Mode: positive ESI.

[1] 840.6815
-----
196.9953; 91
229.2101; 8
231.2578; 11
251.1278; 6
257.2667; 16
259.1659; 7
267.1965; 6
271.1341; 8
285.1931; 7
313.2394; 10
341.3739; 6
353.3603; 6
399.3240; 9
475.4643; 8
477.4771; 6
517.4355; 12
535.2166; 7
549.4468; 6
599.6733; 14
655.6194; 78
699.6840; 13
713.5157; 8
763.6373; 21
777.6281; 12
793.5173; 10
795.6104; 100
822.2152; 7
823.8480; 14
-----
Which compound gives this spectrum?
Fragments: 763.6373 C47H88O5P+, 517.4355 C30H62O4P+, 399.3240 C27H43O2+, 251.1278 C14H19O4+. Ion formula probably C49H95NO7P+. RT 4063 s.

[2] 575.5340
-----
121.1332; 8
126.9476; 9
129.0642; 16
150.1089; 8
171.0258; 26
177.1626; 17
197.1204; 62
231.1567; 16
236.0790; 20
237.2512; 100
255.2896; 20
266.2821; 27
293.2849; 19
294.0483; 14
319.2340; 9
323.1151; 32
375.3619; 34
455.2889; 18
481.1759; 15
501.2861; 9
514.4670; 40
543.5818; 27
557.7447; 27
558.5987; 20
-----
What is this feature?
Ion formula probably C36H72NaO3+. Another ion of the same compound would help confirm this. RT 4055 s.

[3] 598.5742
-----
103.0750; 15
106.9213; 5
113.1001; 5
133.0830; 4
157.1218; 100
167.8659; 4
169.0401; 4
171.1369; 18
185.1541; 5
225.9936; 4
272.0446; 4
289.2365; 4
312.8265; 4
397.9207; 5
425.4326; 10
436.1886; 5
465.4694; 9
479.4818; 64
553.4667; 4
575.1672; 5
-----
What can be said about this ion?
Peaks explained: 479.4818 C32H63O2+, 425.4326 C28H57O2+, 185.1541 C11H21O2+, 171.1369 C10H19O2+, 157.1218 C9H17O2+, 103.0750 C5H11O2+. Ion formula probably C37H76NO4+. Estimated probability 0.71. RT 4072 s.

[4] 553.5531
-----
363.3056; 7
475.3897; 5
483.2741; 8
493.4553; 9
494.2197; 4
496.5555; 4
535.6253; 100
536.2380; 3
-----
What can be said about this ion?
Ion formula probably C36H73O3+. This scan alone may not settle the call. RT 4051 s.

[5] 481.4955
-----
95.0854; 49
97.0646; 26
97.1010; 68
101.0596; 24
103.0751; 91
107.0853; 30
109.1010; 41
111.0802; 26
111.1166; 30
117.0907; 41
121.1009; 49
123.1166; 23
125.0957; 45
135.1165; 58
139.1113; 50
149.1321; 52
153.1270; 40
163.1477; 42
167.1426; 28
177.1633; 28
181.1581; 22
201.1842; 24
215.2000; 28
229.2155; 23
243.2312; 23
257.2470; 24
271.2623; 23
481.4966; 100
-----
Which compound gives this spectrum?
Tentatively Methyl hentriacontanoate, CCCCCCCCCCCCCCCCCCCCCCCCCCCCCCC(=O)OC or a related isomer (C32H64O2, [M+H]+). Likely class: Fatty Acyls. Estimated probability 0.51. RT 4052 s.
Possible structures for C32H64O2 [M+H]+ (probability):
  Methyl hentriacontanoate, CCCCCCCCCCCCCCCCCCCCCCCCCCCCCCC(=O)OC (0.21)
  ethyl triacontanoate, CCCCCCCCCCCCCCCCCCCCCCCCCCCCCC(=O)OCC (0.05)
  hexyl hexacosanoate, CCCCCCCCCCCCCCCCCCCCCCCCCC(=O)OCCCCCC (0.04)
  none of these (0.70)

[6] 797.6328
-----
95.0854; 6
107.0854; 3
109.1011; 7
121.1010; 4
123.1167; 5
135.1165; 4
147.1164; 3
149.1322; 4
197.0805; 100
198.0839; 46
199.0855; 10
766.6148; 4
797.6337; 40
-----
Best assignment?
By mass alone: 109.1011 C8H13+, 95.0854 C7H11+. RT 4053 s.

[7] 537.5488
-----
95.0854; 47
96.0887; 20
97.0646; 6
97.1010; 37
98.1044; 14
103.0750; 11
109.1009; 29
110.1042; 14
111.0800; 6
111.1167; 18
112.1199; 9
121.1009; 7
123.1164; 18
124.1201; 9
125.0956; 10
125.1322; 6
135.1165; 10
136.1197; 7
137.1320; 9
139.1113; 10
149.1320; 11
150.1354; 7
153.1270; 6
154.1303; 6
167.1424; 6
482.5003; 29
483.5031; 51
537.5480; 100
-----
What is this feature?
By mass alone: 109.1009 C8H13+, 97.1010 C7H13+, 95.0854 C7H11+. RT 4060 s.

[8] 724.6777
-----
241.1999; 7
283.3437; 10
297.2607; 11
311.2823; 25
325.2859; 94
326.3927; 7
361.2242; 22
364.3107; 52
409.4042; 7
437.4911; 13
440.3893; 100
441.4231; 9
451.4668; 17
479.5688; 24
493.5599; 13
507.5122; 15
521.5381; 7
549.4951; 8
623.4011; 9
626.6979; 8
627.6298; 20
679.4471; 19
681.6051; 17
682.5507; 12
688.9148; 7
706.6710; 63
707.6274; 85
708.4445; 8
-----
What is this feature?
Ion formula probably C45H90NO5+. RT 4041 s.

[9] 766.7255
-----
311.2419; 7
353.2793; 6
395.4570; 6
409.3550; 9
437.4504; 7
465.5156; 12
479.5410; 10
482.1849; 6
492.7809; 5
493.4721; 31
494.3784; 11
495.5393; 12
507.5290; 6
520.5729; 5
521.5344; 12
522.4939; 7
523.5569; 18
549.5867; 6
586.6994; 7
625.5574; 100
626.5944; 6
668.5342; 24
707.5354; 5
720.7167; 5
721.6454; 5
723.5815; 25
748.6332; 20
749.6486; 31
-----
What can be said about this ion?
Ion formula probably C48H96NO5+. Much of the strong signal is not assigned to this ion. RT 4074 s.

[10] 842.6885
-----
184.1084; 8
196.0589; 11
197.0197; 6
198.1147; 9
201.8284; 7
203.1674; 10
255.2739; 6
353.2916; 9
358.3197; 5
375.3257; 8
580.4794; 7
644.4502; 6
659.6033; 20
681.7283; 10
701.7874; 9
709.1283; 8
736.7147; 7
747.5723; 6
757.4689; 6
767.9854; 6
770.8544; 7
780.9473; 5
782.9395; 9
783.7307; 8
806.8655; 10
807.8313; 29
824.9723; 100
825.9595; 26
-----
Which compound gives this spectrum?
Ion formula probably C49H95NO7P+. The selected precursor is its M+2 isotope peak. RT 4059 s.

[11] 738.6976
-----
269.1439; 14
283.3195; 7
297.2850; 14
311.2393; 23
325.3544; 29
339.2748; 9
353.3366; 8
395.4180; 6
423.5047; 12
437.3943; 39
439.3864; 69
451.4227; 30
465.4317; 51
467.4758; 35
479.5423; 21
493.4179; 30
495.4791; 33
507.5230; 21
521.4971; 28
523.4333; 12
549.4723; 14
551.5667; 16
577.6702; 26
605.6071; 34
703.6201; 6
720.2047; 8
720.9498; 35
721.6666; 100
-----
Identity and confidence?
Ion formula probably C46H92NO5+. This scan alone may not settle the call. RT 4071 s.

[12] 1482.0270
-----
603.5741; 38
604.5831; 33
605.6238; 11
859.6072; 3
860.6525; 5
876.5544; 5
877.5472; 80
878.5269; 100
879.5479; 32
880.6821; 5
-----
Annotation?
Ion formula probably C81H150NaO17P2+. The selected precursor is its M+2 isotope peak. RT 4045 s.

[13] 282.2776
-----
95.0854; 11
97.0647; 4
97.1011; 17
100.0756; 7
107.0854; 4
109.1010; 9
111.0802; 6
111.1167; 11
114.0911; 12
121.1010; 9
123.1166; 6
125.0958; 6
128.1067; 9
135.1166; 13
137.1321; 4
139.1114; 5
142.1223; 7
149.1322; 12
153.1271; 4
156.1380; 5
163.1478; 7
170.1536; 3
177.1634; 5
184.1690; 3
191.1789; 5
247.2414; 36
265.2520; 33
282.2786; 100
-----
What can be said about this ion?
Assigned ions: 265.2520 C18H33O+, 247.2414 C18H31+, 135.1166 C10H15+, 97.1011 C7H13+. A weak lead: FA 18:1 amide, C18H35NO, [M+H]+. Estimated probability 0.53. RT 4054 s.

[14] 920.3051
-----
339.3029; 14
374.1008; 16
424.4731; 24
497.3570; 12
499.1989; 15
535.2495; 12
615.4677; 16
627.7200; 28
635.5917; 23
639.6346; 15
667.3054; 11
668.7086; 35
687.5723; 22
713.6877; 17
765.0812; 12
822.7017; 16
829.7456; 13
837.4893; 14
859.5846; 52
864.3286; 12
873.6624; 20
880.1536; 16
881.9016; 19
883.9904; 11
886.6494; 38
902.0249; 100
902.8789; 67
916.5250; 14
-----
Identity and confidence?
Likely siloxane background ion. This scan alone may not settle the call. Estimated probability 0.93. RT 4061 s.

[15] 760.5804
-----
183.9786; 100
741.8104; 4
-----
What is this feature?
Likely the lipid PC 34:1 (C42H82NO8P, [M+H]+). Estimated probability 0.72. RT 4045 s.

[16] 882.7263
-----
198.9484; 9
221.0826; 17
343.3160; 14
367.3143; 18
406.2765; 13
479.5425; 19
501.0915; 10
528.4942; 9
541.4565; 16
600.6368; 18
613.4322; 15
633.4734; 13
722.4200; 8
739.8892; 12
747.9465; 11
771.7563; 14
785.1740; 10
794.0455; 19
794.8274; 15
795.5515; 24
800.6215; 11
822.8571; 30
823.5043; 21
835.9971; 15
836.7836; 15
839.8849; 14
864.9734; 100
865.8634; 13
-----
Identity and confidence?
Ion formula C59H96NO4+; adduct and structure open. This scan alone may not settle the call. RT 4062 s.

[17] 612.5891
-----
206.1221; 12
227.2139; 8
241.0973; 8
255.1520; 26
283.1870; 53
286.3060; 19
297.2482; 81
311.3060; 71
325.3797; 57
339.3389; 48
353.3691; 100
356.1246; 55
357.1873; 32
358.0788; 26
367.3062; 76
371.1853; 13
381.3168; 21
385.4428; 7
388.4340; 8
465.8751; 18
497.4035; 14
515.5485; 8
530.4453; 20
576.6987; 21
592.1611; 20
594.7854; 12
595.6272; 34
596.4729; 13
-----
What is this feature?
Ion formula probably C38H78NO4+. Much of the strong signal is not assigned to this ion. RT 4069 s.

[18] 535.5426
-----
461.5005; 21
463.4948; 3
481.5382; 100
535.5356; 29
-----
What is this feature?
Likely inorganic or metal-containing ion. Estimated probability 0.80. RT 4052 s.

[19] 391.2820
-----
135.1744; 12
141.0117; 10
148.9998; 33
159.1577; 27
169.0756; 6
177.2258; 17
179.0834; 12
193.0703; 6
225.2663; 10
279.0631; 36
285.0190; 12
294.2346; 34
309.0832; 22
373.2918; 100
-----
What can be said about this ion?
Ion formula probably C24H39O4+. This scan alone may not settle the call. Much of the strong signal is not assigned to this ion. RT 4056 s.

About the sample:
Sample origin: Mus musculus
Mass spectrometer: LTQ Orbitrap Velos
Material: brain cortex
Extract: MPLEx chloroform/methanol, lipid phase
Method: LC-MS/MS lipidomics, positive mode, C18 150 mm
Strain: C57BL/6J
Treatment: mock (PBS)
Time: 1 days
Project: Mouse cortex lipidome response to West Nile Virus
Keywords: omics, lipidomics, WNV
